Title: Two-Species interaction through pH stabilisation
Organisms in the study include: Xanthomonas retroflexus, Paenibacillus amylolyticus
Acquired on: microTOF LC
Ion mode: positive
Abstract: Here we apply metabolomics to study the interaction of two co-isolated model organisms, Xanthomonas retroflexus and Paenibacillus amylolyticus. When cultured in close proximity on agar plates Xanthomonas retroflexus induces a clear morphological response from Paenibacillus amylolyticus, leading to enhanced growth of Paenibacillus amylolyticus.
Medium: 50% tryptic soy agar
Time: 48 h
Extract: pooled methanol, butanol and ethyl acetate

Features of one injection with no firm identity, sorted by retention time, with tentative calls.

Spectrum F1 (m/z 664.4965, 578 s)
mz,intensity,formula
523.4742,999,C33H63O4+ (loss of C2H8NO4P)
524.4780,371,
268.2744,116,
299.2677,85,
525.4789,57,
521.4564,52,
109.1230,30,
225.2332,30,
269.2770,27,
522.4603,27,
-> Best ion formula, uncertain: C35H71NO8P+. A better scan would help confirm this. Confidence 0.78.

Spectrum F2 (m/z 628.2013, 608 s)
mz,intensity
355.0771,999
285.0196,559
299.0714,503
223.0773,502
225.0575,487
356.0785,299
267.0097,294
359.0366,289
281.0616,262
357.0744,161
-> Likely siloxane background ion. A better scan would help confirm this. Confidence 0.91.

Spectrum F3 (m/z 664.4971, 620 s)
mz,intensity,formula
523.4737,999,C33H63O4+ (loss of C2H8NO4P)
524.4767,407,
268.2750,144,
299.2668,101,
525.4814,67,
521.4567,50,
225.2344,36,
269.2762,31,
300.2694,28,
95.1067,27,
-> Best ion formula, uncertain: C35H71NO8P+. A better scan would help confirm this. Confidence 0.78.

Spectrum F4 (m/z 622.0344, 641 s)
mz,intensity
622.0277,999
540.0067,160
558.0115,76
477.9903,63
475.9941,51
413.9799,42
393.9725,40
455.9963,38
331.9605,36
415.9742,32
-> Likely inorganic or metal-containing ion. A better scan would help confirm this. Confidence 0.72.

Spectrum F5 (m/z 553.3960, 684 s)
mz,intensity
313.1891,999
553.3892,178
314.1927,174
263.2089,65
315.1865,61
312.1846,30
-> Best ion formula, uncertain: C30H58NaO5S+. A better scan would help confirm this. Much of the strong signal is not assigned to this ion.

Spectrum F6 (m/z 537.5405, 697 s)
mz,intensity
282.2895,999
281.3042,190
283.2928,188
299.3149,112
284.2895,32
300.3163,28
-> Best ion formula, uncertain: C34H69N2O2+. A better scan would help confirm this.

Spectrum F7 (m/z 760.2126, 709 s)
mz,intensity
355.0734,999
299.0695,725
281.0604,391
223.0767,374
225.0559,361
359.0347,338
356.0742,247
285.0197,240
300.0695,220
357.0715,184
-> Likely siloxane background ion. A better scan would help confirm this. Confidence 0.85.

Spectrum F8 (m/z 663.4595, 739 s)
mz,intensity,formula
495.2666,999,C30H40O4P+ (loss of C12H24)
551.3268,549,C34H48O4P+ (loss of C8H16)
439.2033,473,C26H32O4P+
496.2675,340,
552.3301,204,
383.1453,203,C22H24O4P+
607.3864,128,
440.2096,122,
497.2774,87,
608.3932,80,
-> Likely Tris(2,4-di-tert-butylphenyl)phosphate, CC(C)(C)c1ccc(OP(=O)(Oc2ccc(C(C)(C)C)cc2C(C)(C)C)Oc2ccc(C(C)(C)C)cc2C(C)(C)C)c(C(C)(C)C)c1 (C42H63O4P, [M+H]+). Class: Organic phosphoric acids and derivatives. Confidence 0.84.
Possible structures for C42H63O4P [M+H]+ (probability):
- Tris(2,4-di-tert-butylphenyl)phosphate, CC(C)(C)c1ccc(OP(=O)(Oc2ccc(C(C)(C)C)cc2C(C)(C)C)Oc2ccc(C(C)(C)C)cc2C(C)(C)C)c(C(C)(C)C)c1 0.84
- not listed 0.16
